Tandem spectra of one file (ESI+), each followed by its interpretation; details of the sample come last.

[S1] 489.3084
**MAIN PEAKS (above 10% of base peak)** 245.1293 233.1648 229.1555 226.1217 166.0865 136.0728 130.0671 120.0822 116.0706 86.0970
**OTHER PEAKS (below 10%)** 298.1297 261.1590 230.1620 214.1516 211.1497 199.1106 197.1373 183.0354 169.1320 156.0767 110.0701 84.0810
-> C26H41N4O5+; most likely C26H40N4O5 as [M+H]+. No structure assigned. This scan alone may not settle the call. Elutes at 177 s.
Peak formulas, by exact mass: 84.0810 C5H10N+; 86.0970 C5H12N+; 116.0706 C5H10NO2+; 156.0767 C6H10N3O2+; 166.0865 C9H12NO2+; 226.1217 C15H16NO+; 229.1555 C11H21N2O3+; 233.1648 C14H21N2O+; 245.1293 C14H17N2O2+; 261.1590 C15H21N2O2+

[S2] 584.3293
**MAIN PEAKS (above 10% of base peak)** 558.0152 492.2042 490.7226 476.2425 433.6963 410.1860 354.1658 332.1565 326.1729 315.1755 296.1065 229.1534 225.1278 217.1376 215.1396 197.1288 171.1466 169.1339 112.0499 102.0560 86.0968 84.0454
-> Best ion formula, uncertain: C27H46N5O9+. Elutes at 190 s.
Peak formulas, by exact mass: 86.0968 C5H12N+; 112.0499 C4H6N3O+; 169.1339 C9H17N2O+; 197.1288 C10H17N2O2+; 215.1396 C10H19N2O3+; 225.1278 C16H17O+; 296.1065 C21H14NO+; 332.1565 C12H22N5O6+; 354.1658 C16H24N3O6+; 410.1860 C14H28N5O9+

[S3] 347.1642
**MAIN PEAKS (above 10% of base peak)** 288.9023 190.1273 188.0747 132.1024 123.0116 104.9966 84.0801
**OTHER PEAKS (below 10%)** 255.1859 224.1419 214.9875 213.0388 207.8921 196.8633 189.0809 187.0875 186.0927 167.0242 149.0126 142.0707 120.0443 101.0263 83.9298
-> By mass alone: 132.1024 C6H14NO2+, 84.0801 C5H10N+. Commonly read as 84.0801 (lysine or pipecolate immonium), though other structures fit. Elutes at 218 s.

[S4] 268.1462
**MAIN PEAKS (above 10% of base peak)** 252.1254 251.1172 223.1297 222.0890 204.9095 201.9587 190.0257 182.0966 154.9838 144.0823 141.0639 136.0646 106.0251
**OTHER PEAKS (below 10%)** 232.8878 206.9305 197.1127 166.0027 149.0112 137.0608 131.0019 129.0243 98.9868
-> Best ion formula, uncertain: C16H18N3O+. This scan alone may not settle the call. Elutes at 225 s.
Peak formulas, by exact mass: 182.0966 C13H12N+ loss of C3H6N2O; 251.1172 C16H15N2O+ loss of NH3; 252.1254 C16H16N2O+•

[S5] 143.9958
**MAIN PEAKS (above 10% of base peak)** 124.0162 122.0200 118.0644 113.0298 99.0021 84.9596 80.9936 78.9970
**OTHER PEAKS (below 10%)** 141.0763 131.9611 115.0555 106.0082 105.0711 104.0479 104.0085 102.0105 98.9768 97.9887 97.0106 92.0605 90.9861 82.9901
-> Unassigned. Elutes at 340 s.

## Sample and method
Source: Prevotella bivia
MS platform: maXis
Time: 72 h anaerobic incubation
Strain: Prevotella bivia DNF00188
Method: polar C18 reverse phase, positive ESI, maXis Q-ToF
Material: bacterial culture
Medium: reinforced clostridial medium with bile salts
Extract: methanol
Data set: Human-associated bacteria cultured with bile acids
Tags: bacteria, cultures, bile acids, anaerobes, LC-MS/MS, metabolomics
